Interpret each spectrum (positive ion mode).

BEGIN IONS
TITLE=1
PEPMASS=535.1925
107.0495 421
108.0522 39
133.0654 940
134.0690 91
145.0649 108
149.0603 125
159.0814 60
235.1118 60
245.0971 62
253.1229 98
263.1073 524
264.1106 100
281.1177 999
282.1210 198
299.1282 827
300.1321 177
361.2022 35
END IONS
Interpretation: Formula candidates: C25H31N2O11+ (96% of fragment height). By mass alone: 107.0495 C7H7O+. tR 227 s.

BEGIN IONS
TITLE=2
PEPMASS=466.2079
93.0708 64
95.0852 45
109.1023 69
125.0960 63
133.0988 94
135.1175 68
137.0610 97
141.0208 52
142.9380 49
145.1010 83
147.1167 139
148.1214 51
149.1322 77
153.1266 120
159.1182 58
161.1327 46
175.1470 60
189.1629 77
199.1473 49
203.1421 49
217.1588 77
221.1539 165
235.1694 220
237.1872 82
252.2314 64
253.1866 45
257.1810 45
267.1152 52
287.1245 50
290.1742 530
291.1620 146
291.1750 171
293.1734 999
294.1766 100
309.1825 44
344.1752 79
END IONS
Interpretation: Composition C23H32NO9+; not identified further. A better scan would help confirm this. tR 231 s.

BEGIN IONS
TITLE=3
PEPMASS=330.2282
67.0551 73 C5H7+
85.0289 81 C4H5O2+
109.1017 999 C8H13+
110.1049 85
127.1123 307 C8H15O+
144.1028 121 C7H14NO2+
271.1546 44 C14H23O5+ (loss of C3H9N)
330.2279 419 C17H32NO5+ (precursor)
END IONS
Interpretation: Ion C17H32NO5+, likely [M+H]+ of C17H31NO5; structure open. Confidence 0.89. tR 232 s.

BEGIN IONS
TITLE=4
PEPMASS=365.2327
105.0698 120 C8H9+
107.0860 171 C8H11+
109.0663 121
119.0861 98 C9H11+
121.0650 646 C8H9O+
123.0811 180 C8H11O+
131.0857 136 C10H11+
133.1017 123 C10H13+
135.0803 143 C9H11O+
143.0867 126 C11H11+
145.1008 355 C11H13+
147.0798 108
147.1174 366 C11H15+
149.1320 116 C11H17+
157.1003 132
159.0813 103 C11H11O+
159.1172 206 C12H15+
161.0969 103 C11H13O+
161.1330 121 C12H17+
163.1116 308 C11H15O+
169.1014 149 C13H13+
171.1187 168
173.0974 124 C12H13O+
173.1324 200 C13H17+
175.1101 108
183.1205 98
185.1327 327 C14H17+
187.1144 106
211.1475 134
223.1478 102
227.1418 91
251.1802 167 C19H23+
269.1894 999
270.1939 224
329.2128 93 C21H29O3+ (loss of 2 H2O)
365.2304 207 C21H33O5+ (precursor)
END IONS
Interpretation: Ion C21H33O5+, likely [M+H]+ of C21H32O5; structure open. Confidence 0.97. tR 236 s.
Candidates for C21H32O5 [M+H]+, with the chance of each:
  20alpha-Dihydrocortisol, CC12CCC(=O)C=C1CCC1C2C(O)CC2(C)C1CCC2(O)C(O)CO: 0.46
  CC12C(=CC(=O)CC1O)CCC1C2CCC2(C)C1CCC2(O)C(O)CO: 0.08
  something else: 0.46

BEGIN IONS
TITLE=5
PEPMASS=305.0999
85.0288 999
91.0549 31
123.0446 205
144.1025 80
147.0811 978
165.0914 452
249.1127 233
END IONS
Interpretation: Formula candidates: C14H18NaO6+ (81% of fragment height). By mass alone: 144.1025 C7H14NO2+, 123.0446 C7H7O2+, 85.0288 C4H5O2+. tR 238 s.

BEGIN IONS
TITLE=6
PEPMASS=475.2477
85.0289 439 C4H5O2+
95.0495 32 C6H7O+
109.1012 47 C8H13+
122.0274 188 C3H8NO2S+
123.1181 107 C9H15+
130.0499 43 C5H8NO3+
130.0864 154 C6H12NO2+
133.1009 66 C10H13+
144.1018 178 C7H14NO2+
148.0970 52 C6H14NO3+
151.1120 217 C10H15O+
152.1149 32
162.1113 26
164.0381 153 C5H10NO3S+
165.0916 61 C10H13O2+
169.1228 208 C10H17O2+
175.0398 778 C10H7O3+
176.0418 57
177.0921 26
193.0484 26
203.1115 26
204.1060 36 C9H18NO2S+
207.1027 44 C12H15O3+
217.0500 93
253.1441 684 C14H21O4+
254.1474 131
255.1574 47
256.1560 128 C13H22NO4+
257.1573 25
267.1749 78
298.2045 47
302.1393 57
313.2285 36 C20H29N2O+
314.2330 76 C17H32NO4+
346.2052 52 C17H32NO4S+
475.2471 999 C22H39N2O7S+ (precursor)
END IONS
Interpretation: Ion C22H39N2O7S+, likely [M+H]+ of C22H38N2O7S; structure open. Confidence 0.79. tR 243 s.
Candidates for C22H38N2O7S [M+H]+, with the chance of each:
  CCCCCC=CC(CC(=O)OC(CC(=O)[O-])C[N+](C)(C)C)SCC(NC(C)=O)C(=O)O (in silico): 0.17
  something else: 0.83

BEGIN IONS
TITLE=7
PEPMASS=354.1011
81.0715 63
83.0503 62 C5H7O+
85.0284 259 C4H5O2+
91.0540 205 C7H7+
93.0706 97 C7H9+
95.0861 76 C7H11+
105.0702 304 C8H9+
107.0854 86 C8H11+
109.1011 83 C8H13+
115.0541 91 C9H7+
119.0473 55
119.0859 59 C9H11+
123.0450 147 C7H7O2+
131.0859 96 C10H11+
133.0643 87 C9H9O+
133.1016 355 C10H13+
143.0490 82 C10H7O+
144.1033 161 C7H14NO2+
145.1035 67
147.0443 175 C9H7O2+
147.0819 69
151.1095 215
152.1072 158 C9H14NO+
159.1160 101
161.0594 180 C10H9O2+
165.0925 197
171.0439 194 C11H7O2+
189.0547 999 C11H9O3+
189.0898 73
190.0606 157
203.1068 54 C13H15O2+
213.0761 229 C10H13O5+
217.1195 53
274.1445 600 C16H20NO3+ (loss of SO3)
275.1485 91
352.2165 75
END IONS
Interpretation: Ion formula probably C16H20NO6S+. Confidence 0.68. tR 245 s.

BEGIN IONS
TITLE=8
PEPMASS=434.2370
85.0300 81
97.0662 113
107.0852 141 C8H11+
109.0659 119 C7H9O+
119.0885 117 C6H15S+
121.0996 84
131.0863 144 C10H11+
135.0810 87 C9H11O+
135.1170 95 C10H15+
141.0160 84
147.1174 192 C11H15+
149.1297 103
157.1005 73
159.1182 83 C12H15+
161.1319 195
163.0763 93 C10H11O2+
165.0916 871 C10H13O2+
181.0867 381 C10H13O3+
182.0901 72
185.1329 86 C14H17+
188.1528 79
189.1303 90
205.1587 107 C14H21O+
223.0963 130 C12H15O4+
261.1490 123 C16H21O3+
267.1729 81
269.1895 103
271.2059 375 C19H27O+
272.2097 81
295.2068 319 C21H27O+
296.2097 94
305.1032 91
313.2174 999 C21H29O2+
314.2183 233
417.2077 193
431.2966 84
END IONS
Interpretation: Ion formula probably C24H36NO4S+. Confidence 0.80. tR 247 s.

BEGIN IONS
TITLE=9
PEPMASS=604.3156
81.0695 31
96.0447 32
126.0554 355
135.1177 95 C10H15+
138.0556 999
139.0581 86
144.0660 315
147.1178 53 C11H15+
149.1327 38
159.1180 37
161.1336 71 C12H17+
168.0663 481 C8H10NO3+
169.0690 72
175.1494 48 C13H19+
186.0771 532 C8H12NO4+
187.0799 53
189.1650 45 C14H21+
203.1803 58 C15H23+
204.0870 833 C8H14NO5+
205.0899 82
222.0960 45
285.2579 279 C21H33+
286.2620 44
329.2116 64 C21H29O3+
337.2523 60 C24H33O+
347.2218 65 C21H31O4+
355.2638 854 C24H35O2+
356.2679 230
357.2702 30
373.2734 347 C24H37O3+
374.2772 84
411.2648 41
429.2718 32
431.2761 212
END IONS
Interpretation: Ion formula probably C32H46NO10+. The call may need more than this one scan. Confidence 0.53. tR 248 s.

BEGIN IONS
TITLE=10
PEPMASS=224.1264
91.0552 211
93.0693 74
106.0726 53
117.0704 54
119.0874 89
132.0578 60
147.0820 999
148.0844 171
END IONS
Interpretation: Composition C10H19NNaO3+; not identified further. Another ion of the same compound would help confirm this. Some main peaks are unassigned, so the spectrum may be mixed. tR 250 s.

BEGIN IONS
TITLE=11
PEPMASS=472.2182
112.0772 42
121.1011 30
165.0918 999 C10H13O2+
166.0947 140
169.0666 39
197.0601 33
215.0706 101 C13H11O3+
217.1232 33
261.1497 61 C16H21O3+
279.1587 40
293.2083 48
295.1894 158
300.1606 86
END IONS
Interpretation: [M+NH4]+ of C22H30O10; a weak lead is alpha-CEHC glucuronide, Cc1c(C)c2c(c(C)c1OC1OC(C(=O)O)C(O)C(O)C1O)CCC(C)(CCC(=O)O)O2 or something close to it. Confidence 0.60. tR 250 s.
Candidates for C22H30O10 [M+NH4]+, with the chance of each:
  alpha-CEHC glucuronide, Cc1c(C)c2c(c(C)c1OC1OC(C(=O)O)C(O)C(O)C1O)CCC(C)(CCC(=O)O)O2: 0.18
  something else: 0.82

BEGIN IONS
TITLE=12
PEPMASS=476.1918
86.0975 39
112.0761 345 C6H10NO+
113.0222 35
123.0451 54 C7H7O2+
131.0490 51 C9H7O+
133.1021 33
141.0188 52 C6H5O4+
141.0703 105 C11H9+
145.1007 33
149.0595 121 C9H9O2+
149.1332 42 C11H17+
152.1089 36
164.1062 74
167.0353 77 C8H7O4+
169.0657 432 C12H9O+
170.0694 43
173.0600 89 C11H9O2+
187.0760 206 C12H11O2+
188.0780 34
197.0601 189 C13H9O2+
201.1638 38
215.0710 999 C13H11O3+
216.0754 172
283.2438 66
287.0918 127 C16H15O5+
287.2029 33
300.1602 652 C18H22NO3+
301.1642 160
302.1755 582 C18H24NO3+
303.1789 77
474.3593 102
END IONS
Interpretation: Ion formula probably C24H30NO9+. Confidence 0.59. tR 257 s.

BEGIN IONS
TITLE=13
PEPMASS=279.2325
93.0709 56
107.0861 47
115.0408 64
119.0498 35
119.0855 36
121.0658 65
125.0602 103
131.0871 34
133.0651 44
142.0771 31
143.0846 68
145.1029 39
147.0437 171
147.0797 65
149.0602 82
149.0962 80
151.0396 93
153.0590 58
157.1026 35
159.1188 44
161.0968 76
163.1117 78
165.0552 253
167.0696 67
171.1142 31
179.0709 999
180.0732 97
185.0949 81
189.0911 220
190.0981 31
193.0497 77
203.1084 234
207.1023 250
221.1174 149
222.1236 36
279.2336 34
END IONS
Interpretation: Ion formula probably C18H31O2+. Some main peaks are unassigned, so the spectrum may be mixed. tR 263 s.

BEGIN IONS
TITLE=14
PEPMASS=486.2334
112.0757 87
113.0238 54 C5H5O3+
137.0606 357 C8H9O2+
141.0188 237 C6H5O4+
149.0589 70
158.0825 38
159.0303 45 C6H7O5+
161.0598 93 C10H9O2+
163.0755 170 C10H11O2+
164.1086 38
169.0661 132 C12H9O+
177.0913 999 C11H13O2+
178.0955 102
189.0922 110 C12H13O2+
191.1094 87
197.0601 55 C13H9O2+
201.0919 152 C13H13O2+
203.0704 36
227.1451 42
229.0868 366 C14H13O3+
231.1423 83
233.0812 68 C13H13O4+
247.1703 185 C16H23O2+
257.1546 236 C17H21O2+
265.2166 320 C17H29O2+
266.2182 59
275.1655 396 C17H23O3+
276.1683 92
293.2118 106 C18H29O3+
311.2225 59 C18H31O4+
314.1751 126
315.1554 52
337.2534 92
412.2859 99
413.2802 52
484.3177 36
END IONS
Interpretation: Ion C23H36NO10+, likely [M+NH4]+ of C23H32O10; structure open. Confidence 0.72. tR 263 s.

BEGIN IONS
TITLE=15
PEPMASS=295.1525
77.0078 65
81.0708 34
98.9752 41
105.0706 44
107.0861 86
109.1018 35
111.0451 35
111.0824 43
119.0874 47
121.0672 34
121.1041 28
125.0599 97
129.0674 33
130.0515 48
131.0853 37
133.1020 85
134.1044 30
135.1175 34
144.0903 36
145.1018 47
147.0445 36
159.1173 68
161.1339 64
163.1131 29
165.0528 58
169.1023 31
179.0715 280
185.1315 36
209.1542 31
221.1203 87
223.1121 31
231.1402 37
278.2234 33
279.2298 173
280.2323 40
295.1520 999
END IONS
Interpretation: Composition C14H24NaO5+; not identified further. Another ion of the same compound would help confirm this. tR 269 s.

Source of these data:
Sample origin: Homo sapiens
Acquired on: maXis
Study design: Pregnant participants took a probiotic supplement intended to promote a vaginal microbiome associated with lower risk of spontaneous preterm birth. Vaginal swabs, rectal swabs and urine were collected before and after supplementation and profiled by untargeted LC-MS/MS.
This injection: treatment: before probiotic supplement; material: urine; clinical group: pregnant; method: C18 RP-UHPLC, positive, Bruker maXis Impact
Data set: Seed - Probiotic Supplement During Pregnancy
